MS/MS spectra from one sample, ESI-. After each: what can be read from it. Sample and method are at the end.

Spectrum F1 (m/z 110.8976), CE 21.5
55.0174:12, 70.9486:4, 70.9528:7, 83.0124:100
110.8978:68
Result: Reads as inorganic or metal-containing ion. A better scan would help confirm this. Confidence 0.78. Observed at 54 s.

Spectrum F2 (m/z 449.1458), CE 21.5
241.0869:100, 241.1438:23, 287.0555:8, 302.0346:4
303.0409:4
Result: Tentative composition C22H25O10-. A better scan would help confirm this. Confidence 0.83. Observed at 54 s.
Assigned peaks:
- 241.0869 C15H13O3-
- 287.0555 C15H11O6-

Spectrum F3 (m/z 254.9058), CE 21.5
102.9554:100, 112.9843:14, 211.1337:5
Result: Reads as inorganic or metal-containing ion. Confidence 0.80. Observed at 54 s.

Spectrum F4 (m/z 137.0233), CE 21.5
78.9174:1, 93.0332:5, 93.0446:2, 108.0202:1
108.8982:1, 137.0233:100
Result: Mass differences fit CO2 to 93.0332. Observed at 54 s.

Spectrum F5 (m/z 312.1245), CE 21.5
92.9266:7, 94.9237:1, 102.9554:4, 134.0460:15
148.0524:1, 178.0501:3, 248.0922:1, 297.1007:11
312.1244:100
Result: Likely feruloyltyramine, COc1cc(C=CC(=O)NCCc2ccc(O)cc2)ccc1O or a close isomer (C18H19NO4, [M-H]-). Confidence 0.83. Observed at 54 s.
Assigned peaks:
- 134.0460 C4H8NO4-
- 178.0501 C9H8NO3-
- 248.0922 C13H14NO4- (C5H4 lost)
- 297.1007 C17H15NO4-•
- 312.1244 precursor
Candidates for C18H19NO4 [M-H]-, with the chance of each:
- feruloyltyramine, COc1cc(C=CC(=O)NCCc2ccc(O)cc2)ccc1O 49%
- COc1ccc(C=CC(=O)NCCc2ccc(O)cc2)cc1O 5%
- N-Caffeoyl O-methyltyramine, COc1ccc(CCNC(=O)C=Cc2ccc(O)c(O)c2)cc1 4%
- something else 42%

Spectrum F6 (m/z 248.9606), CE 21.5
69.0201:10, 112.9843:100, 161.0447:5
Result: Reads as inorganic or metal-containing ion. Confidence 0.80. Observed at 55 s.

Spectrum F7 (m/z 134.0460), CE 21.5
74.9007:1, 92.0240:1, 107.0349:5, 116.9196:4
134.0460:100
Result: Tentative composition C4H8NO4-. A better scan would help confirm this. Confidence 0.69. Observed at 55 s.
Assigned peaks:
- 107.0349 C3H7O4- (HCN lost)
- 134.0460 precursor

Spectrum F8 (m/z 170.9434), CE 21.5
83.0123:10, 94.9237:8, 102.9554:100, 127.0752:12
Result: Reads as inorganic or metal-containing ion. Confidence 0.80. Observed at 55 s.

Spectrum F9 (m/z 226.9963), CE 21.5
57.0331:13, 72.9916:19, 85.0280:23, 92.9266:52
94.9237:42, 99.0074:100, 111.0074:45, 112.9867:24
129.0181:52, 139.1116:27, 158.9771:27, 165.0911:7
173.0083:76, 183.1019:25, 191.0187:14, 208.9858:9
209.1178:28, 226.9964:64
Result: The ion is C6H8ClO7-. Another ion of the same compound would help confirm this. Observed at 55 s.

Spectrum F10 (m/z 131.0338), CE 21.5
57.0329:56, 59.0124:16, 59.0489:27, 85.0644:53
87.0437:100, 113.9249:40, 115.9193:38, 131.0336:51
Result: Mass differences fit CO2 to 87.0437, C2H2O3 to 57.0329. The spectrum may be mixed. Observed at 55 s.

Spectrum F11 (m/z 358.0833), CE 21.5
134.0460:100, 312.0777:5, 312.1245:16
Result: Likely formula C11H15N5O4S ([M+HCOO]-, ion C12H16N5O6S-). Confidence 0.77. Observed at 56 s.
Assigned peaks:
- 134.0460 C4H8NO4-
- 312.0777 C11H14N5O4S- (CH2O2 lost)
Candidates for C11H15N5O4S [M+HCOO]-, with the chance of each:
- 5'-Deoxy-5'-(methylsulfinyl)adenosine, C[S+]([O-])CC1OC(n2cnc3c(N)ncnc32)C(O)C1O 12%
- CSOCC1OC(n2cnc3c(N)ncnc32)C(O)C1O 4%
- something else 84%

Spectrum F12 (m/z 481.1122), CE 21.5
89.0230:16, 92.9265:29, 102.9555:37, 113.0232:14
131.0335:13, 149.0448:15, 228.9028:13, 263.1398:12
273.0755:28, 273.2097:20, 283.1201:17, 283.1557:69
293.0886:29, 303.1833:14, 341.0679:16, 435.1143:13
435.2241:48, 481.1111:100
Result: Tentative composition C19H26ClO12-. A better scan would help confirm this. Observed at 56 s.

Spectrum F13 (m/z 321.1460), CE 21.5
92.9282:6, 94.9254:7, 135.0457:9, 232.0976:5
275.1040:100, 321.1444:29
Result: Tentative composition C16H21N2O5-. Confidence 0.83. Observed at 56 s.
Assigned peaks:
- 135.0457 C8H7O2-
- 232.0976 C13H14NO3- (C3H7NO2 lost)
- 275.1040 C14H15N2O4- (C2H6O lost)
- 321.1444 precursor

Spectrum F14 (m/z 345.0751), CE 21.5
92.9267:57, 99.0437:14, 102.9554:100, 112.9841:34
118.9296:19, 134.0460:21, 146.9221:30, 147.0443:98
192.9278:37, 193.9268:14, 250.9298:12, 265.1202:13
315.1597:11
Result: Reads as inorganic or metal-containing ion. Confidence 0.80. Observed at 57 s.

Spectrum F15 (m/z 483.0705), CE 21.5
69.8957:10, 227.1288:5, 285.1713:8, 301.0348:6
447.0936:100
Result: Likely quercitrin, CC1OC(Oc2c(-c3ccc(O)c(O)c3)oc3cc(O)cc(O)c3c2=O)C(O)C(O)C1O or a close isomer (C21H20O11, [M+Cl]-). Class: Flavonoids. Confidence 0.90. Observed at 57 s.
Assigned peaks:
- 301.0348 C15H9O7-
- 447.0936 C21H19O11- (HCl lost)
Candidates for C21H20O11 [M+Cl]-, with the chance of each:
- quercitrin, CC1OC(Oc2c(-c3ccc(O)c(O)c3)oc3cc(O)cc(O)c3c2=O)C(O)C(O)C1O 34%
- Quercetin-7-O-rhamnoside, CC1OC(Oc2cc(O)c3c(=O)c(O)c(-c4ccc(O)c(O)c4)oc3c2)C(O)C(O)C1O 18%
- O=c1c(OC2CC(O)C(O)C(CO)O2)c(-c2ccc(O)c(O)c2)oc2cc(O)cc(O)c12 7%
- quercetin 3-O-rhamnofuranoside, CC(O)C1OC(Oc2c(-c3ccc(O)c(O)c3)oc3cc(O)cc(O)c3c2=O)C(O)C1O 5%
- O=c1c(OC2CC(O)C(O)C(O)C2O)c(-c2ccc(O)c(O)c2)oc2cc(O)cc(O)c12 4%
- something else 32%

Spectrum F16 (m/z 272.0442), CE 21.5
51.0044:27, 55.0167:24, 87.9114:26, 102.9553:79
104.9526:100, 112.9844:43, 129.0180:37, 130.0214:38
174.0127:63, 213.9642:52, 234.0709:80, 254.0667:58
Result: Reads as inorganic or metal-containing ion. A better scan would help confirm this. Confidence 0.78. Observed at 57 s.

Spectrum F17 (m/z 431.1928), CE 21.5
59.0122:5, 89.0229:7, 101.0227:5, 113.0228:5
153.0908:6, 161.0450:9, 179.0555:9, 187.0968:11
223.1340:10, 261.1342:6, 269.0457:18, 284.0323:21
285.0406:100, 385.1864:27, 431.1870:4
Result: The ion is C20H31O10-. The spectrum may be mixed. Observed at 57 s.

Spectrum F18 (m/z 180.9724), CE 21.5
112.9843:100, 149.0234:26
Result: Reads as inorganic or metal-containing ion. A better scan would help confirm this. Confidence 0.78. Observed at 58 s.

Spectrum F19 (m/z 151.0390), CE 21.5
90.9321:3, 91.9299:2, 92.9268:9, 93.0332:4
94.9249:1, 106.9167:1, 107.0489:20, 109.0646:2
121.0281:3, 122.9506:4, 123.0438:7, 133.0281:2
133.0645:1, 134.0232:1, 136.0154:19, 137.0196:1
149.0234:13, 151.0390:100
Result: Mass differences fit H2O to 133.0281, CO to 123.0438, CH2O to 121.0281, CO2 to 107.0489. Observed at 58 s.

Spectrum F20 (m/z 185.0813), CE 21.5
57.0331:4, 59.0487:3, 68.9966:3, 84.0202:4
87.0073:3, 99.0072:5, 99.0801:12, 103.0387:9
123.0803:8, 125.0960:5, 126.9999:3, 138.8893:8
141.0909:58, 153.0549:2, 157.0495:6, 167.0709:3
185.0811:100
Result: Likely formula C9H14O4 ([M-H]-, ion C9H13O4-). Observed at 58 s.

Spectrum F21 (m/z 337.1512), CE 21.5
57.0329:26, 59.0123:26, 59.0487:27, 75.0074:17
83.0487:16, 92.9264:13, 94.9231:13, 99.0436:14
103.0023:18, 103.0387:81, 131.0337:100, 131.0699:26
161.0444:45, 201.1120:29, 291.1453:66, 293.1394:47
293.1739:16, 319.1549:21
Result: Tentative composition C14H25O9-. A better scan would help confirm this. Observed at 58 s.

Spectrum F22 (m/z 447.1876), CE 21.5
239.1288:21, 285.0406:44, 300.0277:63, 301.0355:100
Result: The ion is C20H31O11-. A better scan would help confirm this. The spectrum may be mixed. Observed at 59 s.

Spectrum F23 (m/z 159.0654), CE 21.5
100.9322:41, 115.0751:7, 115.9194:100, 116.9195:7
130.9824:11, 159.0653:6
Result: Reads as inorganic or metal-containing ion. Confidence 0.80. The spectrum may be mixed. Observed at 59 s.

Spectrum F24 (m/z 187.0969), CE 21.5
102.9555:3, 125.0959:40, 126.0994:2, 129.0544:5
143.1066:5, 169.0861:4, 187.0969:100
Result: Likely formula C9H16O4 ([M-H]-, ion C9H15O4-). Observed at 59 s.

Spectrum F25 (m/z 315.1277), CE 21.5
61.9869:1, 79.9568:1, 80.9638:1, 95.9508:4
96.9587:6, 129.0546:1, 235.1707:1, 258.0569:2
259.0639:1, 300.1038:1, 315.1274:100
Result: Tentative composition C15H23O5S-. A better scan would help confirm this. Observed at 60 s.

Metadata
Source: Solanum lycopersicum
Mass spectrometer: Thermo Q Exactive Plus Orbitrap
Strain: Moneymaker
Material: roots
Extract: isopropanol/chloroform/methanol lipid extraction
Method: C30 reversed phase, negative mode
Treatment: hypoxia (48 h waterlogging)
This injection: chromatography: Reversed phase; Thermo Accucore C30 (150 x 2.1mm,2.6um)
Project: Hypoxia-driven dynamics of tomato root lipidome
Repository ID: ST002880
